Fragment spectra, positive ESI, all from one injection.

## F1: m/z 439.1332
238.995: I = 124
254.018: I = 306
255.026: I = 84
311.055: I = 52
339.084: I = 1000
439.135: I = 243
No formula scored well. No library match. tR 7.1 min.

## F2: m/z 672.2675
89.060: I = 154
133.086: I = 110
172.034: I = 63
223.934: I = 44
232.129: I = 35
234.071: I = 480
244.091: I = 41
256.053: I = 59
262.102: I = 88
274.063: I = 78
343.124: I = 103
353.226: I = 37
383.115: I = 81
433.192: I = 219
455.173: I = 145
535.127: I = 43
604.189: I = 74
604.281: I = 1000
No formula scored well. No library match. tR 5.9 min.

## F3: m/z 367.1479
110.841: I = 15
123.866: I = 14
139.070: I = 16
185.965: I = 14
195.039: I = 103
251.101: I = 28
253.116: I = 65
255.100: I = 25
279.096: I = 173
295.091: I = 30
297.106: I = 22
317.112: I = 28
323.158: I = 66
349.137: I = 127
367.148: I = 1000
Precursor loses H2O to 349.137, CO2 to 323.158. No formula scored well. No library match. tR 7.5 min.

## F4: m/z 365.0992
307.057: I = 11
335.052: I = 275 C17H12NaO6+ (loss of C2H6)
349.069: I = 17 C18H14NaO6+ (loss of CH4)
350.076: I = 367 C18H15NaO6+•
365.099: I = 1000 precursor
Tentatively 6-Demethoxytangeretin, COc1ccc(-c2cc(=O)c3c(OC)cc(OC)c(OC)c3o2)cc1 or a related isomer (C19H18O6, [M+Na]+). Class: Flavonoids. tR 6.0 min.
Structure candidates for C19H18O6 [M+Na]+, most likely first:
  Scutellarein tetramethyl ether, COc1ccc(-c2cc(=O)c3c(OC)c(OC)c(OC)cc3o2)cc1, p=30%
  6-Demethoxytangeretin, COc1ccc(-c2cc(=O)c3c(OC)cc(OC)c(OC)c3o2)cc1, p=7%
  other, p=63%

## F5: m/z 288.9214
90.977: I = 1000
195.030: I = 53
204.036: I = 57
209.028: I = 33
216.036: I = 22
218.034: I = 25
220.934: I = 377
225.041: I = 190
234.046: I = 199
Reads as inorganic or metal-containing ion. tR 6.8 min.

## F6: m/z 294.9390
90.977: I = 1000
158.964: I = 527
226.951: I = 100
Reads as inorganic or metal-containing ion. tR 6.9 min.

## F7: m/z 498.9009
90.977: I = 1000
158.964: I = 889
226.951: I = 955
Likely salt cluster ion: C7H3O10F6Na6+. tR 5.2 min.

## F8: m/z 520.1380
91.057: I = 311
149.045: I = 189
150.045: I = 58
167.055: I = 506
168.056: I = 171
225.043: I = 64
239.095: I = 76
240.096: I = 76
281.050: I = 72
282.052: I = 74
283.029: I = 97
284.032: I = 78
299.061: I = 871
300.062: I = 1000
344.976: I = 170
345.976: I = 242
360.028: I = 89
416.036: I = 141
Reads as siloxane background ion. tR 9.9 min.

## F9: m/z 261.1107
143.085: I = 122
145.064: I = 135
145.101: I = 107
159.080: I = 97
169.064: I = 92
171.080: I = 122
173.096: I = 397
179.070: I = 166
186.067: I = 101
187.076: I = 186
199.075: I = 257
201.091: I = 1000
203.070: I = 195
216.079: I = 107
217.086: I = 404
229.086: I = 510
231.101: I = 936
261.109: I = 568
Precursor loses CH2O to 231.101. No formula scored well. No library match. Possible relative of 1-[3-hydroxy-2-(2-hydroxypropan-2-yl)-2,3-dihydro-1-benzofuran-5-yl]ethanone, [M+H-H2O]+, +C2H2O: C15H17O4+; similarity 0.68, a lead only. tR 7.3 min.

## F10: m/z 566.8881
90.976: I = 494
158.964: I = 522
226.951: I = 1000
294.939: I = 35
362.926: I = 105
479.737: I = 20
Reads as inorganic or metal-containing ion. tR 4.3 min.

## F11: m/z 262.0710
90.977: I = 491
120.097: I = 12
148.039: I = 11
162.050: I = 21
165.054: I = 18
172.034: I = 12
178.062: I = 37
191.058: I = 26
206.081: I = 371 C11H12NO3+ (loss of C2O2)
220.935: I = 43
234.076: I = 481 C12H12NO4+ (loss of CO)
247.047: I = 62 C12H9NO5+•
262.071: I = 1000 precursor
The ion is C13H12NO5+. tR 3.5 min.

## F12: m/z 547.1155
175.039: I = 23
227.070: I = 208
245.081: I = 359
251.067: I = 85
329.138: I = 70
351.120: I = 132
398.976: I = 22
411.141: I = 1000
Tentative formulas, best first: C22H24N2NaO13+, score 0.09. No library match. tR 7.7 min.

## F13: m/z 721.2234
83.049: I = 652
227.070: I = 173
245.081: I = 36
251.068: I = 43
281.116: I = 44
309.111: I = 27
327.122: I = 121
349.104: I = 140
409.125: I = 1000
Tentative formulas, best first: C39H38NaO12+, score 0.33. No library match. tR 7.4 min.

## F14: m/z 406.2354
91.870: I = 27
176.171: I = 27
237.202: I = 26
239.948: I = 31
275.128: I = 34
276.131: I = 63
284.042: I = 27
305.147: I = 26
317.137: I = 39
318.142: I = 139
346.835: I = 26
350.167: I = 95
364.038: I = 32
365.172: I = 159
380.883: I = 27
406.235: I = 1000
The ion is C24H33NNaO3+. Another ion of the same compound would help confirm this. tR 9.3 min.

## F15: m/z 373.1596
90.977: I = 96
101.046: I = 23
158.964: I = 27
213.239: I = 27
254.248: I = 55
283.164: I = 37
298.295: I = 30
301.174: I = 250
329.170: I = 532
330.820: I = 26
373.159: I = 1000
Precursor loses CO2 to 329.170. Tentative formulas, best first: C18H30O4PS+, score 0.13. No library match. tR 7.1 min.

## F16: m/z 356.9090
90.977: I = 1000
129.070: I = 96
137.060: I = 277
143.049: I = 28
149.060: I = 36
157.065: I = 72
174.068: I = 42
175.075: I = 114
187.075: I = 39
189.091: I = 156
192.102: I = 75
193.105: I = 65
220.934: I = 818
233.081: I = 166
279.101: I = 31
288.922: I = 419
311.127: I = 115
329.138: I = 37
No formula scored well. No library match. tR 4.3 min.

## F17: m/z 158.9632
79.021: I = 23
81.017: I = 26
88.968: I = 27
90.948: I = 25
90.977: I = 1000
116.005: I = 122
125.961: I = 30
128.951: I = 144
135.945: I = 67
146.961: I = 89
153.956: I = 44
Reads as inorganic or metal-containing ion. tR 3.8 min.

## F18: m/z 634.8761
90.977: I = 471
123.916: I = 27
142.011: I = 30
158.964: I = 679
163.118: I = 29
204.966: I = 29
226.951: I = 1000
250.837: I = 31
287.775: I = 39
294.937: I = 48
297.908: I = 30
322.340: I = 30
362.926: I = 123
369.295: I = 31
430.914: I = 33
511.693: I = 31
Reads as inorganic or metal-containing ion. tR 4.3 min.

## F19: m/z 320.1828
166.084: I = 103 C7H13NNaO2+
171.150: I = 11
197.130: I = 11
222.110: I = 173 C10H17NNaO3+ (loss of C6H10O)
320.183: I = 1000 precursor
Ion C16H27NNaO4+, likely [M+Na]+ of C16H27NO4; structure open. tR 4.4 min.

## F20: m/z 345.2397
95.049: I = 44 C6H7O+
105.033: I = 860 C7H5O+
157.062: I = 30
166.168: I = 18
304.138: I = 216
330.073: I = 39
345.240: I = 1000 precursor
Ion formula probably C20H34NaO3+. Another ion of the same compound would help confirm this. tR 7.0 min.

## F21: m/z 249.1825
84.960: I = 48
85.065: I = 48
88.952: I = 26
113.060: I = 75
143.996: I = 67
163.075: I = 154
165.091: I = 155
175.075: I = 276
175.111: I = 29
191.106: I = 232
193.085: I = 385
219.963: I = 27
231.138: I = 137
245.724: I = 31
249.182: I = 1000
No formula scored well. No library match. tR 6.8 min.

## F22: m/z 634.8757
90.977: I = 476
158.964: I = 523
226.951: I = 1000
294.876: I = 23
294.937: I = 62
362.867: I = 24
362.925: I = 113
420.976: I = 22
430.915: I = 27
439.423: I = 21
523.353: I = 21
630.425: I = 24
Reads as inorganic or metal-containing ion. tR 6.4 min.

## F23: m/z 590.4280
85.101: I = 211 C6H13+
87.044: I = 135 C4H7O2+
89.060: I = 1000
93.070: I = 60 C7H9+
121.065: I = 365 C8H9O+
133.086: I = 726
147.080: I = 113 C10H11O+
149.096: I = 65 C10H13O+
163.111: I = 94 C11H15O+
165.091: I = 172 C10H13O2+
177.112: I = 299
209.117: I = 59 C12H17O3+
247.205: I = 245 C17H27O+
291.232: I = 461 C19H31O2+
335.260: I = 77
447.257: I = 82 C22H39O9+
573.400: I = 185 C31H57O9+ (loss of NH3)
590.423: I = 78 precursor
Tentatively CCCCCCCCCc1ccc(OCCOCCOCCOCCOCCOCCOCCOCCO)cc1 or a related isomer (C31H56O9, [M+NH4]+). Class: Phenol ethers. tR 8.8 min.
Structure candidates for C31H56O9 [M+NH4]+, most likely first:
  CCCCCCCCCc1ccc(OCCOCCOCCOCCOCCOCCOCCOCCO)cc1, p=30%
  CCCCCCC(C)(C)c1ccc(OCCOCCOCCOCCOCCOCCOCCOCCO)cc1, p=20%
  other, p=50%

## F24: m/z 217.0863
80.948: I = 115
90.977: I = 36
147.044: I = 36
175.039: I = 1000 C10H7O3+ (loss of C3H6)
176.042: I = 35
189.054: I = 66 C11H9O3+ (loss of C2H4)
217.086: I = 303 precursor
Ion formula probably C13H13O3+. tR 7.7 min.

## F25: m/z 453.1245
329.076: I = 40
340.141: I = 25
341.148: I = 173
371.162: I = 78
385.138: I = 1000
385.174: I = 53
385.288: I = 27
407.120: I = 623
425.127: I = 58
Precursor loses CH2O2 to 407.120. Tentative formulas, best first: C20H26N2O6PS+, score 0.29. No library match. tR 8.9 min.

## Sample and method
Instrument: Q Exactive
Study design: A natural product standard mixture of about 300 compounds was analysed by LC-MS/MS with post-column infusion of sodium acetate, ammonium acetate or water as control. The design tests whether adduct ion abundances respond to the infused salt, validating ion identity molecular networking.
Sample: material: NIH natural product standard mixture; treatment: post-column sodium acetate
Title: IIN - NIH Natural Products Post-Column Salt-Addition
Tags: NIH Natural Product Library, MS/MS, Salt Adducts, Ion Identity Networking
